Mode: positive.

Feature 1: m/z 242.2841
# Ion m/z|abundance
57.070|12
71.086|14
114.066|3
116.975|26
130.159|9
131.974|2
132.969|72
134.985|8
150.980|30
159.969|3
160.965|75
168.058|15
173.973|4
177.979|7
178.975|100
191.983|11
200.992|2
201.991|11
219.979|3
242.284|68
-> Composition C16H36N+; not identified further. Some main peaks are unassigned, so the spectrum may be mixed. RT = 5.3 min

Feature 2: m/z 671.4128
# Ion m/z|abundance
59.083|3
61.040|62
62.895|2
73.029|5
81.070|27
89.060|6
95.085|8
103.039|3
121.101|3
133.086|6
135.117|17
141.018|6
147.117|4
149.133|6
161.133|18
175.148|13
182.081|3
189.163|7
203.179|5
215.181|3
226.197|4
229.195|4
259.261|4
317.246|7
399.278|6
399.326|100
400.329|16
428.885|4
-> Fragments with one fitting formula: 161.133 C12H17+, 149.133 C11H17+, 135.117 C10H15+, 133.086 C6H13O3+, 95.085 C7H11+, 89.060 C4H9O2+, 81.070 C6H9+. RT = 5.3 min

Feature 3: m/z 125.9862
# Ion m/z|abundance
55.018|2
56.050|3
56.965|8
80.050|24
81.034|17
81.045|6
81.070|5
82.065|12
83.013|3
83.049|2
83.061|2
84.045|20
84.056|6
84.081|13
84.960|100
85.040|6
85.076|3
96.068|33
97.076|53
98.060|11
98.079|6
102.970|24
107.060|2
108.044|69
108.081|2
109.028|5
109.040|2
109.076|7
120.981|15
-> Unknown. RT = 5.3 min

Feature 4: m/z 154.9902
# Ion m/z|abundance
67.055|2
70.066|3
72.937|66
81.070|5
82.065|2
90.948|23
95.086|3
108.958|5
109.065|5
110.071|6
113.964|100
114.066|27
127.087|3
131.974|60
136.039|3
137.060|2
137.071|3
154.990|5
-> Likely inorganic or metal-containing ion. Confidence 0.80. RT = 5.3 min

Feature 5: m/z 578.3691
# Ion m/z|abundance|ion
81.070|6|C6H9+
84.045|6|C4H6NO+
89.059|4|
103.039|4|
107.086|3|
119.086|4|
126.055|47|C6H8NO2+
138.055|100|C7H8NO2+
141.018|3|
144.065|29|C6H10NO3+
168.065|33|C8H10NO3+
184.777|4|
186.076|44|C8H12NO4+
187.078|4|
204.087|97|C8H14NO5+
222.070|4|
395.877|4|
491.586|4|
-> Tentative composition C32H52NO8+. Confidence 0.66. RT = 5.3 min.
Possible structures for C32H53NO9 [M+H-H2O]+ (probability): CC(=O)NC1C(OC2CC3C4CCC(C(C)CCC(=O)O)C4(C)CCC3C3(C)CCC(O)CC23)OC(CO)C(O)C1O 0.30; CC(=O)NC1C(OC2CCC3(C)C(C2)CC(O)C2C3CCC3(C)C(C(C)CCC(=O)O)CCC23)OC(CO)C(O)C1O 0.04; none of these 0.66

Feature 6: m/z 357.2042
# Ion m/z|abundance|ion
61.040|7|
79.055|6|C6H7+
81.070|6|C6H9+
85.029|56|C4H5O2+
99.044|100|C5H7O2+
192.210|5|
193.049|5|C10H9O4+
243.252|5|
258.955|5|
357.204|62|C20H30NaO4+ (precursor)
-> Tentative composition C20H30NaO4+. A better scan would help confirm this. Confidence 0.71. RT = 5.3 min

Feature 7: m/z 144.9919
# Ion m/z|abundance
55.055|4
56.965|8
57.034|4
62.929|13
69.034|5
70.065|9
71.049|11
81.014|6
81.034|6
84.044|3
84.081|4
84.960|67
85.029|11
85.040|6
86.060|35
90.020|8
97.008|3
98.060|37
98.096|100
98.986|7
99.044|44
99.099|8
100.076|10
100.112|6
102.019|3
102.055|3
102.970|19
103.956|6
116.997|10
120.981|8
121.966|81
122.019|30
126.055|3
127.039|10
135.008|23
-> Mass differences fit CO to 116.997. RT = 5.4 min

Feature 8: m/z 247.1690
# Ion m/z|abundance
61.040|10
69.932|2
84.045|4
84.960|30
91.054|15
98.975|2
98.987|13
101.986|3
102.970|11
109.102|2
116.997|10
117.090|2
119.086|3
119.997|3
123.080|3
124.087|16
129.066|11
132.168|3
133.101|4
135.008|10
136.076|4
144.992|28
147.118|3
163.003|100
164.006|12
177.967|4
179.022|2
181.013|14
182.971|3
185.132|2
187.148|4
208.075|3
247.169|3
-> Composition C16H23O2+; not identified further. A better scan would help confirm this. Some main peaks are unassigned, so the spectrum may be mixed. RT = 5.4 min

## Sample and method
Organism: Homo sapiens
Acquired on: Q Exactive
Preparation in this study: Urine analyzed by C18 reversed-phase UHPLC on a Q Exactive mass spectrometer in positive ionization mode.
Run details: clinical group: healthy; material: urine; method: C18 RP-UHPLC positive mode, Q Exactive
Data set: SEED Grants - - Urine
Keywords: GNPS, Urine, SEED Grants, Metabolomics
Repository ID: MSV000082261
